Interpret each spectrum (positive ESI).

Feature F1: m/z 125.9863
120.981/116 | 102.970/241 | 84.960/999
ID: Reads as calcium adduct ion (CaC3H4NO2+). (p = 0.65). It comes off at 245 s.

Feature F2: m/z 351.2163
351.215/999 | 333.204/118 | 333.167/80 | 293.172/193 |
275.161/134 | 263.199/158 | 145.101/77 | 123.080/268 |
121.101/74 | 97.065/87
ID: Ion formula probably C20H31O5+. It comes off at 247 s.

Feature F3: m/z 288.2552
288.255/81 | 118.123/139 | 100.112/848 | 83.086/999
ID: Fragments with one fitting formula: 118.123 C6H16NO+, 100.112 C6H14N+, 83.086 C6H11+. It comes off at 256 s.

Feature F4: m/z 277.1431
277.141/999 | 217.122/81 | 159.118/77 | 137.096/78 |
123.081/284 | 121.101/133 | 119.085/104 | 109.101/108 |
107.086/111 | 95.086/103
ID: Mass differences fit C2H4O2 to 217.122. Fragments with one fitting formula: 123.081 C8H11O+, 121.101 C9H13+, 119.085 C9H11+, 109.101 C8H13+, 107.086 C8H11+. Formula candidates: C16H21O4+ (score 0.67, explains 69%). Top candidate: [M+H]+ of C16H20O4. It comes off at 257 s.

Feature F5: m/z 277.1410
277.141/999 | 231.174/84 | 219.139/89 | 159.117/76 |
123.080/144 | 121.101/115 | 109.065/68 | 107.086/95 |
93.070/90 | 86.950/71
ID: Likely formula C14H22O4 ([M+Na]+, ion C14H22NaO4+). Another ion of the same compound would help confirm this. (p = 0.85). It comes off at 258 s.

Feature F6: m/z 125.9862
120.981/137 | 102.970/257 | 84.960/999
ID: Reads as calcium adduct ion (CaC3H4NO2+). (p = 0.65). It comes off at 262 s.

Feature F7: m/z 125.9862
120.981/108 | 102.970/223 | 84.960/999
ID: Reads as calcium adduct ion (CaC3H4NO2+). (p = 0.65). It comes off at 275 s.

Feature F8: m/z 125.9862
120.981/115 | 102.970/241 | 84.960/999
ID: Reads as calcium adduct ion (CaC3H4NO2+). (p = 0.65). It comes off at 282 s.

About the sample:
Acquired on: Q Exactive
Run type: blank
Study: Homechem LCMS data
